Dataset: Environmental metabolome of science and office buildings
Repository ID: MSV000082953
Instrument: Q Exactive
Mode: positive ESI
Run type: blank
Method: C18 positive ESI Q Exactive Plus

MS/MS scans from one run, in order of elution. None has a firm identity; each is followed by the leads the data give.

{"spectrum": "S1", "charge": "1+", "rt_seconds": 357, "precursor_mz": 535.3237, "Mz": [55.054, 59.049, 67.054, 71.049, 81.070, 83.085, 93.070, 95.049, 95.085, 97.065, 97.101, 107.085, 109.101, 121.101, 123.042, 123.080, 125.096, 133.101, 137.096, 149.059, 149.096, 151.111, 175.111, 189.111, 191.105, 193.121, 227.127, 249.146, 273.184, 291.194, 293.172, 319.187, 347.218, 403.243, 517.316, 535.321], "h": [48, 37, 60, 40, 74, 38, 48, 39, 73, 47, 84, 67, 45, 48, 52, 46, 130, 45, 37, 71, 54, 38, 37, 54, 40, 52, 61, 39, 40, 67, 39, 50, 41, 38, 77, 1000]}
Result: Low-mass fragments fit 151.111 C10H15O+, 149.096 C10H13O+, 137.096 C9H13O+, 133.101 C10H13+, 125.096 C8H13O+, 123.080 C8H11O+, 121.101 C9H13+, 109.101 C8H13+, 107.085 C8H11+, 97.101 C7H13+, 97.065 C6H9O+, 95.085 C7H11+, 95.049 C6H7O+, 93.070 C7H9+, 83.085 C6H11+, 81.070 C6H9+, 71.049 C4H7O+, 67.054 C5H7+, 59.049 C3H7O+, 55.054 C4H7+.

{"spectrum": "S2", "charge": "1+", "rt_seconds": 357, "precursor_mz": 581.3287, "Mz": [55.054, 67.054, 69.070, 79.054, 81.070, 83.049, 83.086, 93.070, 95.086, 97.101, 99.044, 107.085, 109.101, 119.085, 121.101, 123.041, 123.080, 125.096, 133.100, 135.080, 139.112, 149.095, 151.111, 153.091, 167.107, 189.112, 203.127, 227.127, 241.142, 319.189, 337.199, 379.209, 393.225, 411.237, 563.318, 581.329], "h": [59, 94, 68, 75, 133, 51, 103, 89, 113, 193, 54, 129, 131, 50, 128, 205, 58, 284, 56, 87, 76, 55, 52, 310, 95, 260, 74, 197, 63, 62, 108, 61, 170, 61, 91, 1000], "ion": ["C4H7+", "C5H7+", "C5H9+", "C6H7+", "C6H9+", "C5H7O+", "C6H11+", "C7H9+", "C7H11+", "C7H13+", "C5H7O2+", "C8H11+", "C8H13+", "C9H11+", "C9H13+", "C5H8NaO2+", "C8H11O+", "C8H13O+", "C10H13+", "C9H11O+", "C9H15O+", "C10H13O+", "C10H15O+", "C9H13O2+", "C10H15O2+", "C9H17O4+", "C10H19O4+", "C12H19O4+", "C13H21O4+", "C19H27O4+", "C17H30NaO5+", "C19H32NaO6+", "C20H34NaO6+", "C22H35O7+", "C29H48NaO9+ (H2O lost)", "C29H50NaO10+ (precursor)"]}
Result: Ion formula probably C29H50NaO10+. Another ion of the same compound would help confirm this.

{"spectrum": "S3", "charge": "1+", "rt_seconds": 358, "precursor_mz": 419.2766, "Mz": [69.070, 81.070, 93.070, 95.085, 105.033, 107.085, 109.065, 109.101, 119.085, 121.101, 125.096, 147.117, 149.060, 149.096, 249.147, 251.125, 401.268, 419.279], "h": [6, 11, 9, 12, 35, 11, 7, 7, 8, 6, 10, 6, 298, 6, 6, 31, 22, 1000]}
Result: Ranked ion formulas (unconfirmed): C23H40NaO5+ (score 0.12, explains 87%).

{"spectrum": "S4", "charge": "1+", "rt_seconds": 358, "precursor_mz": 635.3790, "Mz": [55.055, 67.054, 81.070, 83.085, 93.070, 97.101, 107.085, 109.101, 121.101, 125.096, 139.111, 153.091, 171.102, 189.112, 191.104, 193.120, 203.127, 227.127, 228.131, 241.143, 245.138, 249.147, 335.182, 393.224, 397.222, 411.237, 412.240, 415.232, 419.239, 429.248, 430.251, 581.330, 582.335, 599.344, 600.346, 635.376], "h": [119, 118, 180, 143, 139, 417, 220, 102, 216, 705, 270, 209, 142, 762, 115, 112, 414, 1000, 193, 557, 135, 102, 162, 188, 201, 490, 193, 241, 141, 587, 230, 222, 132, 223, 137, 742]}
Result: Low-mass fragments fit 171.102 C9H15O3+, 153.091 C9H13O2+, 139.111 C9H15O+, 125.096 C8H13O+, 121.101 C9H13+, 109.101 C8H13+, 107.085 C8H11+, 97.101 C7H13+, 93.070 C7H9+, 83.085 C6H11+, 81.070 C6H9+, 67.054 C5H7+, 55.055 C4H7+.

{"spectrum": "S5", "charge": "1+", "rt_seconds": 358, "precursor_mz": 353.0777, "Mz": [55.055, 57.070, 67.054, 69.070, 69.994, 71.049, 71.086, 79.054, 81.070, 83.049, 83.085, 93.070, 95.049, 95.085, 97.065, 97.101, 99.044, 99.080, 105.034, 107.085, 109.065, 109.101, 119.085, 121.101, 123.080, 125.096, 133.101, 149.060, 151.112, 163.111, 193.123, 293.211, 311.127, 317.214, 335.223, 353.078], "h": [166, 72, 236, 113, 185, 66, 125, 113, 360, 117, 67, 165, 117, 302, 114, 117, 129, 158, 185, 230, 69, 342, 127, 157, 117, 137, 147, 134, 67, 68, 111, 126, 104, 71, 119, 1000], "ion": ["C4H7+", "C4H9+", "C5H7+", "C5H9+", "", "C4H7O+", "C5H11+", "C6H7+", "C6H9+", "C5H7O+", "C6H11+", "C7H9+", "C6H7O+", "C7H11+", "C6H9O+", "C7H13+", "C5H7O2+", "C6H11O+", "C7H5O+", "C8H11+", "C7H9O+", "C8H13+", "C9H11+", "C9H13+", "C8H11O+", "C8H13O+", "C10H13+", "C9H9O2+", "C10H15O+", "C11H15O+", "", "", "", "", "", "C18H18KO5+ (precursor)"]}
Result: C18H18KO5+; most likely C18H18O5 as [M+K]+. No structure assigned. A better scan would help confirm this.

{"spectrum": "S6", "charge": "1+", "rt_seconds": 358, "precursor_mz": 617.3529, "Mz": [55.054, 67.054, 69.070, 79.054, 81.070, 83.085, 93.070, 97.065, 97.101, 107.085, 109.101, 121.101, 125.096, 135.080, 139.112, 143.107, 149.096, 153.091, 167.107, 171.101, 189.112, 203.128, 227.127, 228.131, 241.143, 245.138, 393.227, 397.222, 411.237, 412.241, 415.232, 429.248, 430.252, 563.319, 581.332, 599.343], "h": [93, 91, 68, 56, 119, 117, 81, 54, 413, 157, 63, 198, 614, 76, 277, 55, 60, 233, 66, 112, 683, 359, 1000, 64, 482, 93, 97, 275, 520, 75, 244, 493, 66, 120, 230, 175], "ion": ["C4H7+", "C5H7+", "C5H9+", "C6H7+", "C6H9+", "C6H11+", "C7H9+", "C6H9O+", "C7H13+", "C8H11+", "C8H13+", "C9H13+", "C8H13O+", "C9H11O+", "C9H15O+", "C8H15O2+", "C10H13O+", "C9H13O2+", "C10H15O2+", "C9H15O3+", "C9H17O4+", "C10H19O4+", "C12H19O4+", "", "C13H21O4+", "C12H21O5+", "C22H33O6+", "C21H33O7+", "C22H35O7+", "", "C21H35O8+", "C22H37O8+", "", "C31H47O9+ (3 H2O lost)", "C31H49O10+ (2 H2O lost)", "C31H51O11+ (H2O lost)"]}
Result: Ion formula probably C31H53O12+.

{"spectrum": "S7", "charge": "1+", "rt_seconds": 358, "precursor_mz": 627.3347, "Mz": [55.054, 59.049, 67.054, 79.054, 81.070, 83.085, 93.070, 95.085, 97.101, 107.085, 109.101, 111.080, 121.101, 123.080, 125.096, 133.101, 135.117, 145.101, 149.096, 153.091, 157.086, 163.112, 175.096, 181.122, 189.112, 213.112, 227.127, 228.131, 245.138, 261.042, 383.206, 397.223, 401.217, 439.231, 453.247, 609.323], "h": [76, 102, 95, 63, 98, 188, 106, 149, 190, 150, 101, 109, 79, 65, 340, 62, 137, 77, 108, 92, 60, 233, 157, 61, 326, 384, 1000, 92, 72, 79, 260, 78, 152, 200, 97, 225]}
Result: Precursor loses H2O to 609.323. Ranked ion formulas (unconfirmed): C30H52NaO12+ (score 0.75, explains 100%). The first would be C30H52O12 as [M+Na]+. Under C30H52NaO12+: peaks explained: 609.323 C30H50NaO11+, 401.217 C20H33O8+, 397.223 C21H33O7+, 383.206 C20H31O7+, 245.138 C12H21O5+, 227.127 C12H19O4+, 213.112 C11H17O4+, 189.112 C9H17O4+, 181.122 C11H17O2+, 175.096 C8H15O4+, 163.112 C11H15O+, 157.086 C8H13O3+, 153.091 C9H13O2+, 149.096 C10H13O+, 145.101 C11H13+, 135.117 C10H15+, 133.101 C10H13+, 125.096 C8H13O+, 123.080 C8H11O+, 121.101 C9H13+, 111.080 C7H11O+, 109.101 C8H13+, 107.085 C8H11+, 97.101 C7H13+, 95.085 C7H11+, 93.070 C7H9+, 83.085 C6H11+, 81.070 C6H9+, 79.054 C6H7+, 67.054 C5H7+, 59.049 C3H7O+, 55.054 C4H7+.

{"spectrum": "S8", "charge": "1+", "rt_seconds": 360, "precursor_mz": 371.2418, "Mz": [55.055, 57.070, 67.054, 69.034, 69.070, 73.028, 79.054, 81.070, 83.049, 83.085, 91.054, 93.070, 95.085, 97.101, 105.033, 107.085, 109.101, 111.080, 125.096, 126.099, 127.112, 135.080, 143.107, 149.060, 153.091, 171.102, 173.117, 189.112, 190.115, 197.012, 227.128, 245.069, 268.263, 283.263, 301.095, 371.243], "h": [206, 1000, 268, 71, 50, 46, 91, 157, 42, 259, 81, 345, 73, 683, 105, 208, 343, 155, 857, 41, 520, 69, 85, 68, 79, 84, 71, 650, 43, 52, 218, 81, 71, 39, 42, 996], "ion": ["C4H7+", "C4H9+", "C5H7+", "C4H5O+", "C5H9+", "C3H5O2+", "C6H7+", "C6H9+", "C5H7O+", "C6H11+", "C7H7+", "C7H9+", "C7H11+", "C7H13+", "C7H5O+", "C8H11+", "C8H13+", "C7H11O+", "C8H13O+", "", "C8H15O+", "C9H11O+", "C8H15O2+", "C9H9O2+", "C9H13O2+", "C9H15O3+", "C9H17O3+", "C9H17O4+", "", "", "C12H19O4+", "", "", "", "", "C20H35O6+ (precursor)"]}
Result: Ion formula probably C20H35O6+.
